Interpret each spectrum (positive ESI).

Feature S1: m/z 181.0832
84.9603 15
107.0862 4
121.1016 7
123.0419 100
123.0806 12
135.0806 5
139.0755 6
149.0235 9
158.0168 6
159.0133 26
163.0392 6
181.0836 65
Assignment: Tentative composition C8H14NaO3+. (p = 0.87).
Structure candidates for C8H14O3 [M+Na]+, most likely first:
1-hydroxypropyl 2-methylbut-2-enoate, CC=C(C)C(=O)OC(O)CC, p=0.27
4-hydroxy-4-methylheptane-2,6-dione, CC(=O)CC(C)(O)CC(C)=O, p=0.09
1-hydroxypropyl 3-methylbut-2-enoate, CCC(O)OC(=O)C=C(C)C, p=0.07
6-hydroxy-6-methylheptane-2,4-dione, CC(=O)CC(=O)CC(C)(C)O, p=0.06
something else, p=0.51
Peaks:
107.0862 = C8H11+
123.0419 = C5H8NaO2+
123.0806 = C8H11O+
139.0755 = C8H11O2+
181.0836 = C8H14NaO3+ (precursor)

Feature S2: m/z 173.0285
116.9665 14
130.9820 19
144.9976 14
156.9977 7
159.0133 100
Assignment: Probably not a sample metabolite as such: magnesium adduct ion, MgC4H6N4ONa+. This scan alone may not settle the call. (p = 0.71).

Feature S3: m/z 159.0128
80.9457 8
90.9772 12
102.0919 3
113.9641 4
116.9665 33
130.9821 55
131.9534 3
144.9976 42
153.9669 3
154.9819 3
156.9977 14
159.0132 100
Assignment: Likely inorganic or metal-containing ion. (p = 0.80).

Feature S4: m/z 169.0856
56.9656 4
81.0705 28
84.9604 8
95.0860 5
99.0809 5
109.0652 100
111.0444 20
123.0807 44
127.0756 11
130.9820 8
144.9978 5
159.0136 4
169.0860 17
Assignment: Likely formula C9H12O3 ([M+H]+, ion C9H13O3+). (p = 0.90).
Structure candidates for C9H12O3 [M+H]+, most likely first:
3-methyl-2-(3-oxobutyl)-2H-furan-5-one, CC(=O)CCC1OC(=O)C=C1C, p=0.18
3,5-dimethyl-5-(2-oxopropyl)furan-2-one, CC(=O)CC1(C)C=C(C)C(=O)O1, p=0.14
CC(=O)CCC1=C(C)COC1=O (in silico), p=0.07
CC(=O)CC1OC(=O)C(C)=C1C (in silico), p=0.03
something else, p=0.58
Peaks:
81.0705 = C6H9+
95.0860 = C7H11+
99.0809 = C6H11O+
109.0652 = C7H9O+
111.0444 = C6H7O2+
123.0807 = C8H11O+
127.0756 = C7H11O2+
169.0860 = C9H13O3+ (precursor)

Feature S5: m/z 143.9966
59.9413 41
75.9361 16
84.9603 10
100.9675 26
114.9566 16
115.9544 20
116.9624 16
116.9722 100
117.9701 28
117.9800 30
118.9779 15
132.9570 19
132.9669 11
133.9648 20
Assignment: Likely inorganic or metal-containing ion. (p = 0.80).

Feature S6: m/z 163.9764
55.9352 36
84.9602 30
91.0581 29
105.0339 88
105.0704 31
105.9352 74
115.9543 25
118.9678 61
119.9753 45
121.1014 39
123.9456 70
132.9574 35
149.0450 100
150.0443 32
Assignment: Not annotated.

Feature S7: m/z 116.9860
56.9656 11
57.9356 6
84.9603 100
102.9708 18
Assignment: Likely inorganic or metal-containing ion. (p = 0.80).

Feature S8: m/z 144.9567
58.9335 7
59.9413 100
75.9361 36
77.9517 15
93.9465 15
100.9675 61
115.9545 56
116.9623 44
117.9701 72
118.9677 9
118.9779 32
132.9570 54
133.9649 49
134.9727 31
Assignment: Likely inorganic or metal-containing ion. (p = 0.80).

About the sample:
MS platform: Q Exactive
Study design: A dataset of chemical standards run on a 96-well plate to build MS/MS spectra for a GNPS reference library. Each well holds a different standard, so there is no experimental comparison.
Preparation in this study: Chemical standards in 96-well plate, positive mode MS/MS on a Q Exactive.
Run details: method: positive mode, Q Exactive; run type: standard
Study: MSMS-Chooser - GNPS00003
